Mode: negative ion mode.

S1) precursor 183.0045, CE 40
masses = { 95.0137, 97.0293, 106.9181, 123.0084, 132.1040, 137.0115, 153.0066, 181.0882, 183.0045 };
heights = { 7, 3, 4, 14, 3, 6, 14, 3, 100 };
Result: The ion is C6H3N2O5-. The spectrum may be mixed. Elutes at 21.0 min.

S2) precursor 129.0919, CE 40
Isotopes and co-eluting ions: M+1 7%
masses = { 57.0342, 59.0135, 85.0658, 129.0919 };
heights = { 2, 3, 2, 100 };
assignment = ["C3H5O-", "C2H3O2-", "C5H9O-", "C7H13O2- (precursor)"]
Result: C7H13O2-; most likely C7H14O2 as [M-H]-. No structure assigned. (p = 0.89). Elutes at 21.0 min.
Chance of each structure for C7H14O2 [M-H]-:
- Isoamyl acetate, CC(=O)OCCC(C)C, p=0.15
- 2-methylbutyl acetate, CCC(C)COC(C)=O, p=0.05
- Duplicate orcinol, CC1CC(O)CC(O)C1, p=0.04
- other, p=0.76

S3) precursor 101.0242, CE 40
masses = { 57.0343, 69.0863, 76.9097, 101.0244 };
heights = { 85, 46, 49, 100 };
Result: The ion is C4H5O3-. The spectrum may be mixed. Elutes at 21.0 min.

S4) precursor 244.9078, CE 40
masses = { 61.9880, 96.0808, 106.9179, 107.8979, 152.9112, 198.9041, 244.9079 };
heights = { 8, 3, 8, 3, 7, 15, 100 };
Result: Reads as inorganic or metal-containing ion. (p = 0.80). Elutes at 21.0 min.

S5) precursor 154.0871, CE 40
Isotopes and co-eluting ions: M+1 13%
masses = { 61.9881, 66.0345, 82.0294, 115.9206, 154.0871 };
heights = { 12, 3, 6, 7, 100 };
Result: The ion is C8H12NO2-. Elutes at 21.0 min.

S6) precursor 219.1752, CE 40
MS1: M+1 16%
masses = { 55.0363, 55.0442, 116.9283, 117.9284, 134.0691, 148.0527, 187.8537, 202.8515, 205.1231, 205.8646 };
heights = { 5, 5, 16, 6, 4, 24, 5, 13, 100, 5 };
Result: Best ion formula, uncertain: C15H23O-. Some main peaks are unassigned, so the spectrum may be mixed. Elutes at 21.0 min.

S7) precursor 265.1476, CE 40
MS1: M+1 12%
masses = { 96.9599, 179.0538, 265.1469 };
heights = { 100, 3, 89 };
assignment = ["HO4S-", "", "C12H25O4S- (precursor)"]
Result: C12H25O4S-; most likely C12H26O4S as [M-H]-. No structure assigned. (p = 0.84). Elutes at 21.0 min.
Chance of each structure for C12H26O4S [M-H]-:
- Dodecyl sulfate, CCCCCCCCCCCCOS(=O)(=O)O, p=0.30
- dodecan-5-yl hydrogen sulfate, CCCCCCCC(CCCC)OS(=O)(=O)O, p=0.06
- dodecan-6-yl hydrogen sulfate, CCCCCCC(CCCCC)OS(=O)(=O)O, p=0.05
- 7-methylundecyl hydrogen sulfate, CCCCC(C)CCCCCCOS(=O)(=O)O, p=0.04
- 2-methylundecyl hydrogen sulfate, CCCCCCCCCC(C)COS(=O)(=O)O, p=0.04
- other, p=0.51

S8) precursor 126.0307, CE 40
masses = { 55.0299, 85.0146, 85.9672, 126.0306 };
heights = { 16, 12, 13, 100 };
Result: C4H4N3O2-; most likely C4H5N3O2 as [M-H]-. No structure assigned. Elutes at 21.1 min.

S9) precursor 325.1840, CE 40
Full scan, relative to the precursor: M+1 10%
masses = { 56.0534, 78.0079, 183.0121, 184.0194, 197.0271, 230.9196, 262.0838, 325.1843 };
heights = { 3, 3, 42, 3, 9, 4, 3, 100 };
assignment = ["", "", "C8H7O3S-", "", "C9H9O3S-", "", "", "C18H29O3S- (precursor)"]
Result: [M-H]- of C18H30O3S; a weak lead is 4-dodecan-6-ylbenzenesulfonic acid, CCCCCCC(CCCCC)c1ccc(S(=O)(=O)O)cc1 or something close to it. (p = 0.51). Elutes at 21.1 min.
Chance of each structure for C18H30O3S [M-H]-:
- 4-dodecan-3-ylbenzenesulfonic acid, CCCCCCCCCC(CC)c1ccc(S(=O)(=O)O)cc1, p=0.30
- 4-dodecan-2-ylbenzenesulfonic acid, CCCCCCCCCCC(C)c1ccc(S(=O)(=O)O)cc1, p=0.09
- 4-dodecan-6-ylbenzenesulfonic acid, CCCCCCC(CCCCC)c1ccc(S(=O)(=O)O)cc1, p=0.03
- 4-(4,6,8-trimethylnonan-3-yl)benzenesulfonic acid, CCC(c1ccc(S(=O)(=O)O)cc1)C(C)CC(C)CC(C)C, p=0.03
- other, p=0.55

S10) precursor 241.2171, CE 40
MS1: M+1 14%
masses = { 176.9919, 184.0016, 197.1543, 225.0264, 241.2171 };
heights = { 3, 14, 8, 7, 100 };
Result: Best ion formula, uncertain: C15H29O2-. Elutes at 21.1 min.

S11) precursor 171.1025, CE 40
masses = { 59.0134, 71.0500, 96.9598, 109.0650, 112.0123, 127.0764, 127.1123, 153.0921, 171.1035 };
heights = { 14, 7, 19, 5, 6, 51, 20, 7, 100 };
assignment = ["C2H3O2-", "C4H7O-", "", "C7H9O-", "", "C7H11O2-", "C8H15O-", "C9H13O2-", "C9H15O3- (precursor)"]
Result: Best ion formula, uncertain: C9H15O3-. (p = 0.90) The spectrum may be mixed. Elutes at 21.1 min.

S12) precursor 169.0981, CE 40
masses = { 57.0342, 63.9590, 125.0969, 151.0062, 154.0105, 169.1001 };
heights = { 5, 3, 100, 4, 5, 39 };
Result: C8H13N2O2-; most likely C8H14N2O2 as [M-H]-. No structure assigned. The spectrum may be mixed. Elutes at 21.1 min.

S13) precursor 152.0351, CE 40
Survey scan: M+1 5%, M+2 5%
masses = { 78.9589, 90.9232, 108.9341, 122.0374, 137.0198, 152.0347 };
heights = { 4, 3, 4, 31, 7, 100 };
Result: The ion is C7H6NO3-. A better scan would help confirm this. Elutes at 21.1 min.

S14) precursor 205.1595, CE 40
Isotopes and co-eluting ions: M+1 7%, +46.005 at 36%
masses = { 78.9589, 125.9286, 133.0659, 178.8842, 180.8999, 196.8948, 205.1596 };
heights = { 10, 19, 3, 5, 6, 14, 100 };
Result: Best ion formula, uncertain: C14H21O-. This spectrum alone may not be enough to confirm it. Elutes at 21.1 min.

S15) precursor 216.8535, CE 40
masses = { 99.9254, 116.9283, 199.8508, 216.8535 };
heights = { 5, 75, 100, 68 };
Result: Reads as inorganic or metal-containing ion. (p = 0.80). Elutes at 21.1 min.

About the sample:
Acquired on: Thermo Q Exactive HF-X Orbitrap
Run type: pooled QC
Method: data-dependent MS/MS, negative mode
This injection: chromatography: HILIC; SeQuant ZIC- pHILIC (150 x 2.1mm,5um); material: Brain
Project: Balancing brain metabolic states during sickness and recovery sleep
